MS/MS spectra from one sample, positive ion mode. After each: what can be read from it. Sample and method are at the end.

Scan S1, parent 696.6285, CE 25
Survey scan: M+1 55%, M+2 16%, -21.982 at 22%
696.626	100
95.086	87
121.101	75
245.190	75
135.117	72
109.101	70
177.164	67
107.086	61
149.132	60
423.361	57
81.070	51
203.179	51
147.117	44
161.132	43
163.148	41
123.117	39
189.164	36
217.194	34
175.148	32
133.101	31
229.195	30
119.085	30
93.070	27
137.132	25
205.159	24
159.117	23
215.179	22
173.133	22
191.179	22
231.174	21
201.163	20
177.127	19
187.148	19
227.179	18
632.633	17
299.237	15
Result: A weak lead: Cer 44:3;O2, C44H83NO3, [M+Na]+. This ion alone may not settle the call. Confidence 0.66. RT 13.4 min.

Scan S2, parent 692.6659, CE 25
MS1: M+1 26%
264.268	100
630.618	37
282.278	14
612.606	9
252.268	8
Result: Candidate ion formulas, none certain: C43H86N3O3+, score 0.27. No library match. RT 13.4 min.

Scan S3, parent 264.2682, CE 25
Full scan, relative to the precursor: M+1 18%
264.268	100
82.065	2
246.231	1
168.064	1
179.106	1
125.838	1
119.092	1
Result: Best ion formula, uncertain: C18H34N+. Possibly formed in the source. RT 13.4 min.

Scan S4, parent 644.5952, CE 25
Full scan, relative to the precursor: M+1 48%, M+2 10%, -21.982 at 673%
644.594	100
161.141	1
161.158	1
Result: A weak lead: Cer 40:1;O2, C40H79NO3, [M+Na]+. This ion alone may not settle the call. Confidence 0.51. RT 13.4 min.

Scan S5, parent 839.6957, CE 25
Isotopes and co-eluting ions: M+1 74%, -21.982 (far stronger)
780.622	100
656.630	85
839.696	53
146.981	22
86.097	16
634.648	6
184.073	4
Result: Ion C47H97N2NaO6P+, likely [M+Na]+ of C47H97N2O6P; structure open. Class: Sphingolipids. Confidence 0.75. RT 13.4 min.

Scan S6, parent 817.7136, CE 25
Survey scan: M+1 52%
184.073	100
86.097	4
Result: Ion C47H98N2O6P+, likely [M+H]+ of C47H97N2O6P; structure open. Class: Sphingolipids. Confidence 0.89. RT 13.4 min.

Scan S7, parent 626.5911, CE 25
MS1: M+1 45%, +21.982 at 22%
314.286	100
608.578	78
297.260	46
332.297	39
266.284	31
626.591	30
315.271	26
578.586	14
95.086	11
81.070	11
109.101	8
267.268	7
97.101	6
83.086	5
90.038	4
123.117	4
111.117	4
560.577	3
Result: Ion C39H80NO2S+, likely [M+H]+ of C39H79NO2S; structure open. RT 13.5 min.

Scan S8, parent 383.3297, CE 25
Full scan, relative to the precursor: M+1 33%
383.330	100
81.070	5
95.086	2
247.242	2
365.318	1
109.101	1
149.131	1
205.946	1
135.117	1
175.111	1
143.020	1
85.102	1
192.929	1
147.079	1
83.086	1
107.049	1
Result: Ion C27H43O+, likely [M+H]+ of C27H42O; structure open. Class: Steroids and steroid derivatives. Confidence 0.76. RT 13.5 min.
Ranked candidates: 3,5-cholestadien-7-one, CC(C)CCCC(C)C1CCC2C3C(=O)C=C4C=CCCC4(C)C3CCC12C as [M+H]+ (51%) | CC(C)CCCC(C)C1CCC2C3=CC=C4CC(=O)CCC4(C)C3CCC21C as [M+H]+ (13%) | 7-Oxocholesterol, CC(C)CCCC(C)C1CCC2C3C(=O)C=C4CC(O)CCC4(C)C3CCC12C as [M+H-H2O]+ (4%) | CC(C)CCCC(C)C1CCC2C3C(C=O)=C4C=CCCC4(C)C3CCC12C as [M+H]+ (4%) | not listed (28%)

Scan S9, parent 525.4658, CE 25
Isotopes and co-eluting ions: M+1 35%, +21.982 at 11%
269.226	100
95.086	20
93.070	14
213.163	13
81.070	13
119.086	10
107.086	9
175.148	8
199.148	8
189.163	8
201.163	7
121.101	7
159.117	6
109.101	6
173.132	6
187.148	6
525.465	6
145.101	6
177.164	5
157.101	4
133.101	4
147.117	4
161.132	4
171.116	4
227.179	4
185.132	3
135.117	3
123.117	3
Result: Tentatively VAE 16:0, CCCCCCCCCCCCCCCC(=O)OCC=C(C)C=CC=C(C)C=CC1=C(C)CCCC1(C)C or a related isomer (C36H60O2, [M+H]+). Class: Prenol lipids. Confidence 0.60. RT 13.5 min.
Ranked candidates for C36H60O2 [M+H]+: VAE 16:0, CCCCCCCCCCCCCCCC(=O)OCC=C(C)C=CC=C(C)C=CC1=C(C)CCCC1(C)C (60%) | C=CC(C)=CC=CC(C)=CC=C1C(C)CC(OC(=O)CCCCCCCCCCCCCCC)CC1(C)C (in silico) (5%) | CC=C(C)C=CC=C(C)C=CC1=C(C)CCC(OC(=O)CCCCCCCCCCCCCCC)C1(C)C (3%) | not listed (32%)

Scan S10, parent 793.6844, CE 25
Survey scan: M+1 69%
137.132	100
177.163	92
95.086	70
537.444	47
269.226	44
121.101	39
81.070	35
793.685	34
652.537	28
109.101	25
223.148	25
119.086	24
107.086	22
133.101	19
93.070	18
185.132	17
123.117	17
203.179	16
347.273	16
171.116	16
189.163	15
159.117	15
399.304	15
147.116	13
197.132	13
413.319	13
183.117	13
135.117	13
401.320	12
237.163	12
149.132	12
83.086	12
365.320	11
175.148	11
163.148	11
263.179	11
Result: Small ions: 137.132 C10H17+, 121.101 C9H13+, 109.101 C8H13+, 95.086 C7H11+, 81.070 C6H9+. No confident formula. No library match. RT 13.5 min.

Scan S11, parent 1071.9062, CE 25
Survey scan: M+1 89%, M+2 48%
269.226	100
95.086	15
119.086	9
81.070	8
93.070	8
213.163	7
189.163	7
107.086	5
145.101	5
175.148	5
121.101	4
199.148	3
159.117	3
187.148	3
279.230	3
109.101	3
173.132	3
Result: Best ion formula, uncertain: C72H120NaO4+. Confidence 0.77. RT 13.6 min.
Ranked candidates for C36H60O2 [2M+Na]+: VAE 16:0, CCCCCCCCCCCCCCCC(=O)OCC=C(C)C=CC=C(C)C=CC1=C(C)CCCC1(C)C (30%) | not listed (70%)

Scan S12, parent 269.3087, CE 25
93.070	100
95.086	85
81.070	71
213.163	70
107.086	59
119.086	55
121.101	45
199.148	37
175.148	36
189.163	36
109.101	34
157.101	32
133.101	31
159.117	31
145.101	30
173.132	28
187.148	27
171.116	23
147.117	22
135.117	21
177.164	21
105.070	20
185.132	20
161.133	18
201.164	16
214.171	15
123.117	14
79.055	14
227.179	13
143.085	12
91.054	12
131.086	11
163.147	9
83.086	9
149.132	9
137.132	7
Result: No confident formula. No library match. The spectrum may be mixed. RT 13.6 min.

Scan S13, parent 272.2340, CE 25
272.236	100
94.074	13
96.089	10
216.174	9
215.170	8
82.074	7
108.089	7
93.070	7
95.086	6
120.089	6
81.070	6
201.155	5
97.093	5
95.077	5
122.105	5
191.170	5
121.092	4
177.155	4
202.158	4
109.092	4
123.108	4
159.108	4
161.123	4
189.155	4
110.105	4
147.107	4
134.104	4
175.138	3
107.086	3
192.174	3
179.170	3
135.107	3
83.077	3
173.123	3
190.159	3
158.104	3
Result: Small ions: 107.086 C8H11+, 95.086 C7H11+, 93.070 C7H9+, 81.070 C6H9+. No confident formula. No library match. RT 13.6 min.

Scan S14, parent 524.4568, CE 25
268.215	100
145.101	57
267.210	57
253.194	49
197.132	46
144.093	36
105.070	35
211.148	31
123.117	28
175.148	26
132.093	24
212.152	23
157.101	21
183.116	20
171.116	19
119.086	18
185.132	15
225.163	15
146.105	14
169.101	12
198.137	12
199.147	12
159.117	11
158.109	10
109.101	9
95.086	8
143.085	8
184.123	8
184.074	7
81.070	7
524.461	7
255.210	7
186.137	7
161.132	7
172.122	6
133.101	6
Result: Small ions: 171.116 C13H15+, 157.101 C12H13+, 145.101 C11H13+, 123.117 C9H15+, 105.070 C8H9+. No confident formula. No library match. RT 13.6 min.

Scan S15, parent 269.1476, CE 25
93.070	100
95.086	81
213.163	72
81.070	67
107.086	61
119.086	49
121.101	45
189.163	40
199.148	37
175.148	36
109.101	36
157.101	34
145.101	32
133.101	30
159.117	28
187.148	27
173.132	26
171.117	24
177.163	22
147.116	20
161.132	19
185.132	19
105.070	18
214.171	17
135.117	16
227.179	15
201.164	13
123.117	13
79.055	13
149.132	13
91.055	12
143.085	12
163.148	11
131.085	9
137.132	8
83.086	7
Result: Small ions: 121.101 C9H13+, 119.086 C9H11+, 109.101 C8H13+, 95.086 C7H11+, 81.070 C6H9+. No confident formula. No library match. The spectrum may be mixed. RT 13.6 min.

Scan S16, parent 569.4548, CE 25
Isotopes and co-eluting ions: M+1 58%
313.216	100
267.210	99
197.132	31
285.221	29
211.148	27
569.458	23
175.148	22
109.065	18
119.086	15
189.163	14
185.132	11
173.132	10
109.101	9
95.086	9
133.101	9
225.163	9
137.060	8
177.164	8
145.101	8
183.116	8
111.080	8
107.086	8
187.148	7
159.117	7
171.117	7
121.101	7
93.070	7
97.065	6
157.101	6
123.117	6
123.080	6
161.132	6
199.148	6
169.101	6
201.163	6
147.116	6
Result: Best ion formula, uncertain: C37H61O4+. Confidence 0.89. RT 13.6 min.

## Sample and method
Organism or sample type: Mus musculus
MS platform: Thermo Q Exactive Plus Orbitrap
Study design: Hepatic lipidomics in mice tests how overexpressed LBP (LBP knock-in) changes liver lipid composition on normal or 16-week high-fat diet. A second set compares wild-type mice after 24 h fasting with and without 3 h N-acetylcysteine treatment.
Treatment: 24 h fasting then N-acetylcysteine
Method: positive mode, reversed phase C18
Material: liver
Time: 3 h NAC
Genotype: wild type
Data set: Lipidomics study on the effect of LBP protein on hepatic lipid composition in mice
